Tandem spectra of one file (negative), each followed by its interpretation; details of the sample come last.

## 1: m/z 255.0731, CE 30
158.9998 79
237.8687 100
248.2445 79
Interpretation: Tentative composition C8H15O9-. RT 221 s.

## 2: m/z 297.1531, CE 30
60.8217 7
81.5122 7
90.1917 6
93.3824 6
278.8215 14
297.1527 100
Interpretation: Tentative composition C16H25O3S-. A better scan would help confirm this. RT 314 s.

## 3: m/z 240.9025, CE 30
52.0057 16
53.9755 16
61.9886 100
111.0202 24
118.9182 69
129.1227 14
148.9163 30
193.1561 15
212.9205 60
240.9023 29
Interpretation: Likely inorganic or metal-containing ion. RT 46 s.

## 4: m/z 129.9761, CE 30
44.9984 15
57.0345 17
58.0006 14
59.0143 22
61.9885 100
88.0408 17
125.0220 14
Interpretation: No annotation. RT 50 s.

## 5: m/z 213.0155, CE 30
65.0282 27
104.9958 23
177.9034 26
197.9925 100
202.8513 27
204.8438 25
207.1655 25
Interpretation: Ranked ion formulas (unconfirmed): C7H5N2O6-, score 0.17. RT 227 s.

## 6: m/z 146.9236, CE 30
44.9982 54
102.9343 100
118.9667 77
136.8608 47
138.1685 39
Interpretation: Likely inorganic or metal-containing ion. The spectrum may be mixed. RT 229 s.

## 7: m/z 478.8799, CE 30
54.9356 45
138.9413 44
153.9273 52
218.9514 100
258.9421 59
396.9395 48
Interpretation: Likely inorganic or metal-containing ion. RT 57 s.

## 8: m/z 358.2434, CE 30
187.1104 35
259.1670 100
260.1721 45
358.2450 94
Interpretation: C18H33N2O5-; most likely C18H34N2O5 as [M-H]-. No structure assigned. What was isolated is the M+1 isotope of that ion. RT 240 s.

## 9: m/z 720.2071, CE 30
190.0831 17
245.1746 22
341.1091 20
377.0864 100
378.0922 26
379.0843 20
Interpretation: Ranked ion formulas (unconfirmed): C35H34N3O14-, score 0.15. RT 48 s.

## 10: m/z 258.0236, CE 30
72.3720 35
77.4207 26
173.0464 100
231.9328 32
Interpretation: C7H9NNaO8-; most likely C6H9NO6 as [M-H+HCOONa]-. No structure assigned. Class: Carboxylic acids and derivatives. This ion alone may not settle the call. RT 50 s.

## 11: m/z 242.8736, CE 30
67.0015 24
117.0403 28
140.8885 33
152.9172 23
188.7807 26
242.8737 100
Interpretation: Likely inorganic or metal-containing ion. The spectrum may be mixed. RT 192 s.

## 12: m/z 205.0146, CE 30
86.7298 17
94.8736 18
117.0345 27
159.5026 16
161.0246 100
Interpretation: C10H5O5-; most likely C10H6O5 as [M-H]-. No structure assigned. RT 68 s.
Peaks:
- 117.0345 = C8H5O- (loss of C2O4)
- 161.0246 = C9H5O3- (loss of CO2)
Structure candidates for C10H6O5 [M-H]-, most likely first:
- 0.28 7-Hydroxycoumarin-3-carboxylic acid, O=C(O)c1cc2ccc(O)cc2oc1=O
- 0.09 O=C(O)c1cc(=O)c2cccc(O)c2o1
- 0.06 (2-oxochromen-7-yl) hydrogen carbonate, O=C(O)Oc1ccc2ccc(=O)oc2c1
- 0.57 something else

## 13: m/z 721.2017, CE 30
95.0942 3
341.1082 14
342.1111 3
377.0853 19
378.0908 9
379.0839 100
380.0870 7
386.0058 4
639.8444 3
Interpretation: Ranked ion formulas (unconfirmed): C34H33N4O14-, score 0.14. RT 48 s.

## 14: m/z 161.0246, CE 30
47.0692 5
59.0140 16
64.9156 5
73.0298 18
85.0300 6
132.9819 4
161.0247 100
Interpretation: Ion formula C9H5O3-; adduct and structure open. The spectrum may be mixed. RT 251 s.

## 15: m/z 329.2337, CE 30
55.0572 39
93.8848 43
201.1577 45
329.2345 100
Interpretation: Tentative composition C18H33O5-. Much of the strong signal is not assigned to this ion. RT 274 s.

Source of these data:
Mass spectrometer: Thermo Orbitrap Exploris 120
Sample: method: negative ion mode; group: psychrophile; material: sterilized milk culture; treatment: psychrophilic isolate inoculated, 6.5 C for 10 days; strain: isolate D73; chromatography: Reversed phase; ACQUITY UPLC HSS T3 (150 x 2.1mm,1.8um)
Title: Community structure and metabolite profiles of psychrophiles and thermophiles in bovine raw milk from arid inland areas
